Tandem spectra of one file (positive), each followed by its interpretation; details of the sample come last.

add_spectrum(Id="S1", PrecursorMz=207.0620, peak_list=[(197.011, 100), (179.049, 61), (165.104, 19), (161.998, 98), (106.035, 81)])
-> Ion formula probably C11H11O4+. A better scan would help confirm this. RT = 1.1 min

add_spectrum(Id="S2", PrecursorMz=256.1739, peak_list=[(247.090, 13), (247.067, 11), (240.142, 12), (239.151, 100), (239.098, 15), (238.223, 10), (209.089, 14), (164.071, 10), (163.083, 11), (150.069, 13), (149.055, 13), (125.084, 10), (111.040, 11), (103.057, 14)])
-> Unknown. RT = 1.6 min

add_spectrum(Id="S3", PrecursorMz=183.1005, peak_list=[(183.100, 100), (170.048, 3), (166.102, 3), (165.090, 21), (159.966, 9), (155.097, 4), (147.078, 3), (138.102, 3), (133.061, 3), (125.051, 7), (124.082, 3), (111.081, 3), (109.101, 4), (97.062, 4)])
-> C10H15O3+; most likely C10H14O3 as [M+H]+. No structure assigned. RT = 1.9 min

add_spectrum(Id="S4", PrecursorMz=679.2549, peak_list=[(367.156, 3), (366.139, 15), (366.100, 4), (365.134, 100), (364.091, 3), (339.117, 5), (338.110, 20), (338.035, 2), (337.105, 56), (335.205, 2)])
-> Tentative formulas, best first: C33H43O15+, score 0.28. RT = 1.1 min

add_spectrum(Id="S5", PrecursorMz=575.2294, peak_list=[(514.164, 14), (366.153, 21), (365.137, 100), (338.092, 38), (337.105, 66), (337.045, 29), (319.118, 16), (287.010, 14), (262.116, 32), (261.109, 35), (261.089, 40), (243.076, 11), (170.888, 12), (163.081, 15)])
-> C31H36NaO9+; most likely C31H36O9 as [M+Na]+. No structure assigned. A better scan would help confirm this. Confidence 0.72. RT = 1.2 min.
Annotated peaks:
  243.076 C16H12NaO+

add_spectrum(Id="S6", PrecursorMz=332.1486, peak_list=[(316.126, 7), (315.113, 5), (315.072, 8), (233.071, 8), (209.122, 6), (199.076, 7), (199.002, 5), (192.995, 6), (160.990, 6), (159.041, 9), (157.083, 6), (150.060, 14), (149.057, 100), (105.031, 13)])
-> Ion formula probably C18H22NO5+. A better scan would help confirm this. Some main peaks are unassigned, so the spectrum may be mixed. RT = 0.9 min

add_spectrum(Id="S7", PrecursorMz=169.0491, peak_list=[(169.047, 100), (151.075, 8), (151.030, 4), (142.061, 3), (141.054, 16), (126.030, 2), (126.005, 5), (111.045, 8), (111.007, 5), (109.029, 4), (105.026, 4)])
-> Neutral losses: CO to 141.054, C2H4O2 to 109.029. RT = 2.0 min

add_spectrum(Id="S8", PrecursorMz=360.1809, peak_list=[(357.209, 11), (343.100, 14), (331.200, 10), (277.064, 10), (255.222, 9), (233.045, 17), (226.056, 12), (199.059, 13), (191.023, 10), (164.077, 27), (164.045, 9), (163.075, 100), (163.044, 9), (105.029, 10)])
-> [M+NH4]+ of C20H22O5; a weak lead is Di(propylene glycol) dibenzoate, CC(COCC(C)OC(=O)c1ccccc1)OC(=O)c1ccccc1 or something close to it. A better scan would help confirm this. Confidence 0.60. RT = 1.8 min.
Candidates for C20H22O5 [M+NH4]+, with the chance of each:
  0.26 Di(propylene glycol) dibenzoate, CC(COCC(C)OC(=O)c1ccccc1)OC(=O)c1ccccc1
  0.09 2-(2-benzoyloxypropoxy)propyl benzoate, CC(COC(=O)c1ccccc1)OCC(C)OC(=O)c1ccccc1
  0.08 2-(1-benzoyloxypropan-2-yloxy)propyl benzoate, CC(COC(=O)c1ccccc1)OC(C)COC(=O)c1ccccc1
  0.06 3-(3-benzoyloxypropoxy)propyl benzoate, O=C(OCCCOCCCOC(=O)c1ccccc1)c1ccccc1
  0.51 not listed
Annotated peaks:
  233.045 C12H9O5+
  199.059 C9H11O5+
  163.075 C10H11O2+

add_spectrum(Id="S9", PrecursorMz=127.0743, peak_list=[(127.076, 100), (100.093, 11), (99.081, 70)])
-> C7H11O2+; most likely C7H10O2 as [M+H]+. No structure assigned. A better scan would help confirm this. Confidence 0.83. RT = 0.8 min.
Candidates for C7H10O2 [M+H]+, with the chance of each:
  0.14 4-ethylcyclopentane-1,3-dione, CCC1CC(=O)CC1=O
  0.06 CC1CC(C)C(=O)C1=O
  0.04 2-(3,4-dihydro-2H-pyran-5-yl)acetaldehyde, O=CCC1=COCCC1
  0.76 not listed
Annotated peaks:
  127.076 C7H11O2+ precursor
  99.081 C6H11O+ (CO lost)

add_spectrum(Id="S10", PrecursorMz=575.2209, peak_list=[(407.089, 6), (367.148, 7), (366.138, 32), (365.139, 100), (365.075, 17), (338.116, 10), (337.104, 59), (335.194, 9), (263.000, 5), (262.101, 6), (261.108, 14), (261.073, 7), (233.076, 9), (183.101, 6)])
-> C31H36NaO9+; most likely C31H36O9 as [M+Na]+. No structure assigned. A better scan would help confirm this. Confidence 0.74. RT = 1.2 min.
Annotated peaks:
  367.148 C20H24NaO5+
  261.108 C13H18NaO4+
  233.076 C11H14NaO4+

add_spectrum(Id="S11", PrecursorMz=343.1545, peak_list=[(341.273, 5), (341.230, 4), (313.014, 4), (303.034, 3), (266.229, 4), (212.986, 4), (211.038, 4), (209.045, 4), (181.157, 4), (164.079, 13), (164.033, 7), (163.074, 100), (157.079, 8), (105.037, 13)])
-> [M+H]+ of C20H22O5; a weak lead is Di(propylene glycol) dibenzoate, CC(COCC(C)OC(=O)c1ccccc1)OC(=O)c1ccccc1 or something close to it. A better scan would help confirm this. Confidence 0.70. RT = 0.9 min.
Candidates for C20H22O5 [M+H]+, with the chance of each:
  0.35 Di(propylene glycol) dibenzoate, CC(COCC(C)OC(=O)c1ccccc1)OC(=O)c1ccccc1
  0.08 2-(2-benzoyloxypropoxy)propyl benzoate, CC(COC(=O)c1ccccc1)OCC(C)OC(=O)c1ccccc1
  0.04 3-(3-benzoyloxypropoxy)propyl benzoate, O=C(OCCCOCCCOC(=O)c1ccccc1)c1ccccc1
  0.53 not listed
Annotated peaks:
  209.045 C10H9O5+
  163.074 C10H11O2+

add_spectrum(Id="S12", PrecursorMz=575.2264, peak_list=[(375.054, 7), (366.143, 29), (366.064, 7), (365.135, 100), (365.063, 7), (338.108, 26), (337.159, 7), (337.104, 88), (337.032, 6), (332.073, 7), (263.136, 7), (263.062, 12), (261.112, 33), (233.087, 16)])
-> C31H36NaO9+; most likely C31H36O9 as [M+Na]+. No structure assigned. A better scan would help confirm this. Confidence 0.73. RT = 1.8 min

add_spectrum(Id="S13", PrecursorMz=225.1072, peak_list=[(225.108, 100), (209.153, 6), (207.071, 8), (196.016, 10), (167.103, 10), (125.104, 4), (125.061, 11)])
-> Ion formula probably C10H18NaO4+. A better scan would help confirm this. RT = 1.8 min

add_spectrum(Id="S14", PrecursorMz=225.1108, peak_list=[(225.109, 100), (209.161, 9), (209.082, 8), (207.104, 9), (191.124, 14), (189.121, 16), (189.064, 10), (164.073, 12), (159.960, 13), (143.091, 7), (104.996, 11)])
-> Ion formula probably C10H18NaO4+. A better scan would help confirm this. RT = 1.8 min

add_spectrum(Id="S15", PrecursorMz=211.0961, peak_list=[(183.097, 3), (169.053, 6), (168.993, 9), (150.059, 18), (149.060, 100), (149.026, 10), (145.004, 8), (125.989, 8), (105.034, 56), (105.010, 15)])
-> [M+H]+ of C11H14O4, probably 2-(2-Hydroxyethoxy)ethyl benzoate, O=C(OCCOCCO)c1ccccc1. Likely class: Benzene and substituted derivatives. A better scan would help confirm this. Confidence 0.77. RT = 2.0 min.
Candidates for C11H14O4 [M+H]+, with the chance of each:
  0.77 2-(2-Hydroxyethoxy)ethyl benzoate, O=C(OCCOCCO)c1ccccc1
  0.23 not listed
Annotated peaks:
  149.060 C9H9O2+ (piece *CCOC(=O)c1ccccc1)
  105.034 C7H5O+ benzoyl

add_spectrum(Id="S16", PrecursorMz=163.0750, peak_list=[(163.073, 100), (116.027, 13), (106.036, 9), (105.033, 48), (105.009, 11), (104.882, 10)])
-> Tentative formulas, best first: C10H11O2+, score 0.80. RT = 2.0 min

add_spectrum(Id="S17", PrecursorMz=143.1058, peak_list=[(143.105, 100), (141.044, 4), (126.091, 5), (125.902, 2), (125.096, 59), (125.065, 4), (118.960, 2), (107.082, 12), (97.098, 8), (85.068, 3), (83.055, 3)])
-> C8H15O2+; most likely C8H14O2 as [M+H]+. No structure assigned. A better scan would help confirm this. Confidence 0.91. RT = 1.4 min.
Candidates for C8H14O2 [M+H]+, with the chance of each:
  0.19 gamma-Octanolactone, CCCCC1CCC(=O)O1
  0.07 CCCC1CCCC(=O)O1
  0.74 not listed
Annotated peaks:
  143.105 C8H15O2+ precursor
  125.096 C8H13O+ (H2O lost)

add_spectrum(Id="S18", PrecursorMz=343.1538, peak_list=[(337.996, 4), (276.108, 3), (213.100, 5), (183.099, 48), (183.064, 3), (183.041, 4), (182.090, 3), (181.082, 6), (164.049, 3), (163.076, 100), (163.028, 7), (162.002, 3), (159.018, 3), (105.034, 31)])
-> Tentatively Di(propylene glycol) dibenzoate, CC(COCC(C)OC(=O)c1ccccc1)OC(=O)c1ccccc1 (C20H22O5, [M+H]+). Likely class: Benzene and substituted derivatives. Confidence 0.56. RT = 1.5 min.
Candidates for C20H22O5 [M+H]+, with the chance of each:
  0.56 Di(propylene glycol) dibenzoate, CC(COCC(C)OC(=O)c1ccccc1)OC(=O)c1ccccc1
  0.20 2-(2-benzoyloxypropoxy)propyl benzoate, CC(COC(=O)c1ccccc1)OCC(C)OC(=O)c1ccccc1
  0.06 3-(3-benzoyloxypropoxy)propyl benzoate, O=C(OCCCOCCCOC(=O)c1ccccc1)c1ccccc1
  0.06 2-(1-benzoyloxypropan-2-yloxy)propyl benzoate, CC(COC(=O)c1ccccc1)OC(C)COC(=O)c1ccccc1
  0.12 not listed
Annotated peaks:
  163.076 C10H11O2+
  105.034 C7H5O+

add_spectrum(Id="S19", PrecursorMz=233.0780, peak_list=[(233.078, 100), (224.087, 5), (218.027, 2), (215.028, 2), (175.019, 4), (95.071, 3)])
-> Ion formula probably C11H14NaO4+. This ion alone may not settle the call. RT = 1.4 min

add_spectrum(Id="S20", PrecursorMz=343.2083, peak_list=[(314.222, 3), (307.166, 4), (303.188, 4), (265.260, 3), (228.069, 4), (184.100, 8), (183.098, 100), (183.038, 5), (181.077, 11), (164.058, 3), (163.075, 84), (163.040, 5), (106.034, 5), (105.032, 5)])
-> Composition C16H32NaO6+; not identified further. A better scan would help confirm this. Confidence 0.91. RT = 1.4 min.
Annotated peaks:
  183.098 C8H16NaO3+

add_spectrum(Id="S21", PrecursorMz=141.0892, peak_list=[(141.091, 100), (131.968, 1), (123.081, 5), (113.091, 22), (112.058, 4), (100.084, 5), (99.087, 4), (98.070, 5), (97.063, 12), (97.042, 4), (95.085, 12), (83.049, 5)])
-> Composition C8H13O2+; not identified further. A better scan would help confirm this. RT = 1.6 min

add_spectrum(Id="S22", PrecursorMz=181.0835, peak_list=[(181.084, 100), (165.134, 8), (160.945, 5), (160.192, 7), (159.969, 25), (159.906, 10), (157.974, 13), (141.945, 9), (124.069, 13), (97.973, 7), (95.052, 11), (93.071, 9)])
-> Ion formula probably C10H13O3+. A better scan would help confirm this. RT = 1.1 min

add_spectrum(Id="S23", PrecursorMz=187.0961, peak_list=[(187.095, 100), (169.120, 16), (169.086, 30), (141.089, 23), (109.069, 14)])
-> C9H15O4+; most likely C9H14O4 as [M+H]+. No structure assigned. Confidence 0.89. RT = 1.0 min.
Candidates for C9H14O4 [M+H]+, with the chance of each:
  0.09 1,1-Cyclopentanediacetic acid, O=C(O)CC1(CC(=O)O)CCCC1
  0.05 COC(=O)CC1(O)CCC(=O)CC1
  0.86 not listed
Annotated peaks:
  187.095 C9H15O4+ precursor
  169.086 C9H13O3+ (H2O lost)
  141.089 C8H13O2+ (CH2O2 lost)

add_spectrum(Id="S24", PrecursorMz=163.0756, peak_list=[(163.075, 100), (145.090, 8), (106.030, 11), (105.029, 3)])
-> Ion formula probably C10H11O2+. A better scan would help confirm this. RT = 0.9 min

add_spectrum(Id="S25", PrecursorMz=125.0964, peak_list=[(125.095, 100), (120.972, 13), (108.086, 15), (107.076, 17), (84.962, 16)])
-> Ion formula probably C8H13O+. A better scan would help confirm this. RT = 1.4 min

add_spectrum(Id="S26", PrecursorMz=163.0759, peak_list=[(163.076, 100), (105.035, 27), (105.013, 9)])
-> Composition C10H11O2+; not identified further. A better scan would help confirm this. Confidence 0.97. RT = 0.9 min.
Candidates, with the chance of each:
  0.21 Benzoylacetone, CC(=O)CC(=O)c1ccccc1 as [M+H]+
  0.09 Allyl benzoate, C=CCOC(=O)c1ccccc1 as [M+H]+
  0.08 3-hydroxypropyl benzoate, O=C(OCCCO)c1ccccc1 as [M+H-H2O]+
  0.62 not listed
Annotated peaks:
  163.076 C10H11O2+ precursor
  105.035 C7H5O+ (C3H6O lost)

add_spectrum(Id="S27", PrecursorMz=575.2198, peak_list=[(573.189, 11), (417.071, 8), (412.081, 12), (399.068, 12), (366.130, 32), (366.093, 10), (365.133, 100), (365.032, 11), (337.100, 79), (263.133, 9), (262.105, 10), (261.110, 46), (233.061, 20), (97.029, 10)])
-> C31H36NaO9+; most likely C31H36O9 as [M+Na]+. No structure assigned. A better scan would help confirm this. Confidence 0.74. RT = 1.9 min.
Annotated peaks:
  365.133 C20H22NaO5+
  97.029 C5H5O2+

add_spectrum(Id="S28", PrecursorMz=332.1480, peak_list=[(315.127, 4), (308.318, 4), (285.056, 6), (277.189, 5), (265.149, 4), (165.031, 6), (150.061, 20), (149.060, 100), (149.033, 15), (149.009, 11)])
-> Ion formula probably C18H22NO5+. A better scan would help confirm this. Confidence 0.85. RT = 1.4 min.
Candidates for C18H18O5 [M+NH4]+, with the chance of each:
  0.32 Diethylene glycol dibenzoate, O=C(OCCOCCOC(=O)c1ccccc1)c1ccccc1
  0.68 not listed
Annotated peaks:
  149.060 C9H9O2+

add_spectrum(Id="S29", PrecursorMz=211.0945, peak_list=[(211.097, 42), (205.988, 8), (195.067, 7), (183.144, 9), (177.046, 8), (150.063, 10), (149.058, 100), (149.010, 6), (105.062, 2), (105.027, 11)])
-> Composition C11H15O4+; not identified further. A better scan would help confirm this. Some main peaks are unassigned, so the spectrum may be mixed. RT = 1.1 min

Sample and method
Source given for the study: environmental samples
Acquired on: maXis
Treatment: cadaver decomposition
Method: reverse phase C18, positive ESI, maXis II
Setting: temperate forest facility
Material: soil swab near human cadaver
Project: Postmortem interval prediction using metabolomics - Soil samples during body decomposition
